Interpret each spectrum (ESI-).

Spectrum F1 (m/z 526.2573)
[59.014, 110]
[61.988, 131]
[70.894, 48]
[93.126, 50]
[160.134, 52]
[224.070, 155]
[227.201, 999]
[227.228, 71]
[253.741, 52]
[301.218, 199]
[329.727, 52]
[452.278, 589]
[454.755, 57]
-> No annotation. The spectrum may be mixed. tR 123 s. Collision energy 30.

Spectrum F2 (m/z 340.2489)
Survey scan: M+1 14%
[59.014, 999] <C2H3O2->
[149.152, 137]
[189.990, 149]
-> Best ion formula, uncertain: C19H34NO4-. (p = 0.88). tR 123 s. Collision energy 30.

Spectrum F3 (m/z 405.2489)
[59.014, 999] <C2H3O2->
[84.003, 241]
[99.045, 250] <C5H7O2->
[105.947, 193]
[107.013, 201]
[111.840, 193]
-> Composition C20H37O8-; not identified further. This scan alone may not settle the call. (p = 0.94) The spectrum may be mixed. tR 123 s. Collision energy 30.

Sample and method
Organism or sample type: Caenorhabditis elegans
MS platform: Thermo Orbitrap ID-X Tribrid
Sample metadata: medium: NGM plates with OP50, 51 mM NaCl; time: day 1 adult; method: negative mode lipidomics, C18; material: whole worms (day 1 adults); genotype: wild type; chromatography: Reversed phase; Thermo Accucore Vanquish C18+ UHPLC (100 x 2.1mm, 1.5um)
Project: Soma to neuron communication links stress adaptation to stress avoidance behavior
